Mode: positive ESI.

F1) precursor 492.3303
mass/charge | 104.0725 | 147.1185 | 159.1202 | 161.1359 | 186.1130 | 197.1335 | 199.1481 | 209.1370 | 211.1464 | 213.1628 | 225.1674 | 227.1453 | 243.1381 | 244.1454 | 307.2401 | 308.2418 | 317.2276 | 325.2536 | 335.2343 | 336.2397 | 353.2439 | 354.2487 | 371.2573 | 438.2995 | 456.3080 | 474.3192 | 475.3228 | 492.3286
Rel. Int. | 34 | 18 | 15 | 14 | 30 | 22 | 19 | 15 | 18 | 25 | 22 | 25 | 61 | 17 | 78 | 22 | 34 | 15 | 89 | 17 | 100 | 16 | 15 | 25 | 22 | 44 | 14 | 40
ion | C4H10NO2+ | C11H15+ | - | - | C9H16NO3+ | C15H17+ | C15H19+ | C9H21O5+ | C16H19+ | C16H21+ | - | C16H19O+ | C16H19O2+ | - | - | - | - | C23H33O+ | - | - | - | - | C24H35O3+ | C28H40NO3+ (loss of 3 H2O) | C28H42NO4+ (loss of 2 H2O) | C28H44NO5+ (loss of H2O) | - | C28H46NO6+ (precursor)
Annotation: Likely formula C28H45NO6 ([M+H]+, ion C28H46NO6+). Class: Steroids and steroid derivatives. Retention 263 s.
Chance of each structure for C28H45NO6 [M+H]+: CC(CCC(=O)NCCCC(=O)O)C1CCC2C3C(O)CC4CC(O)CCC4(C)C3CC(=O)C12C (in silico) 13%; other 87%

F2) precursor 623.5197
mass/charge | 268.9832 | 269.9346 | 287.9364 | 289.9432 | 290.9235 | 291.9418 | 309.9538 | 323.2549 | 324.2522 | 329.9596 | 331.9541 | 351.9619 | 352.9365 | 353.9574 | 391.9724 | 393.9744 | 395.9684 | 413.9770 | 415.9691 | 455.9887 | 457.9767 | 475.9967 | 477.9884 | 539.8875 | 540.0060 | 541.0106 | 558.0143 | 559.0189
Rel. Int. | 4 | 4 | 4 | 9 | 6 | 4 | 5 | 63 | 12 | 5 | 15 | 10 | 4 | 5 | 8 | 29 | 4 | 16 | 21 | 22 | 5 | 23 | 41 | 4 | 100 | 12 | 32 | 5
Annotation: Tentative composition C36H72NaO6+. A better scan would help confirm this. Retention 392 s.

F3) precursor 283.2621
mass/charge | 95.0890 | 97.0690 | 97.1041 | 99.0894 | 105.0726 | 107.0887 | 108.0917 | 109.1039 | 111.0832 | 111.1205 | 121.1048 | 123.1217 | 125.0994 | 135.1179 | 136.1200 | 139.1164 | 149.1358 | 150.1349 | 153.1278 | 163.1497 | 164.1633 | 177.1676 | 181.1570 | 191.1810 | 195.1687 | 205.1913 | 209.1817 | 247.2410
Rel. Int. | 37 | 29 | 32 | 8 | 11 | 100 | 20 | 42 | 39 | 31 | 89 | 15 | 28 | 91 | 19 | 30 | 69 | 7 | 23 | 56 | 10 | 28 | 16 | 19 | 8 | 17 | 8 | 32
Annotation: Ion formula C18H35O2+; adduct and structure open. A better scan would help confirm this. Much of the strong signal is not assigned to this ion. Retention 390 s.

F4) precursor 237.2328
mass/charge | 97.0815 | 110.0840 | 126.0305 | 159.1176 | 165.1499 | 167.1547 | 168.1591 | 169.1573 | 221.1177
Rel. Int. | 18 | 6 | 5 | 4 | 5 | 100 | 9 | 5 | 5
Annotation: Formula candidates: C15H29N2+ (48% of fragment height). Retention 262 s.

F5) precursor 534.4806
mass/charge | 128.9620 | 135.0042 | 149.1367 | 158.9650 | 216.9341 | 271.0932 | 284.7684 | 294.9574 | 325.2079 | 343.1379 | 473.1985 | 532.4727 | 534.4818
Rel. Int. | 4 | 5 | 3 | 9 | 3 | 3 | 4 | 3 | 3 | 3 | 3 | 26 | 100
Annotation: Ion formula C32H65NNaO3+; adduct and structure open. Another ion of the same compound would help confirm this. Retention 544 s.

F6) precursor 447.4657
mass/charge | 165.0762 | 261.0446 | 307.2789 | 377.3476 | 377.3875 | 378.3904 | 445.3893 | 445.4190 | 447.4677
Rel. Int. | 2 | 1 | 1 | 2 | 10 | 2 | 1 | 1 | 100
ion | - | - | - | - | C25H49N2+ (loss of C5H10) | - | - | - | C30H59N2+ (precursor)
Annotation: Tentative composition C30H59N2+. Retention 440 s.

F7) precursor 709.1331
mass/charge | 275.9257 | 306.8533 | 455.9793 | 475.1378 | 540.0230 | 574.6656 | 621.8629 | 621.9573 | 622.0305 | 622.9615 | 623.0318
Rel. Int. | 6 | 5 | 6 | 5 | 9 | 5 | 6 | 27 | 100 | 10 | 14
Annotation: Formula candidates: C34H29O17+ (61% of fragment height). Retention 771 s.

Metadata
Source given for the study: animalia
Acquired on: maXis
Preparation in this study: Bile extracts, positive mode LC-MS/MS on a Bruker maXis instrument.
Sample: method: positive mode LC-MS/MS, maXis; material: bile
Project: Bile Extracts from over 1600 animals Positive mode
Keywords: Bile Acids, Animals, Bile Salts
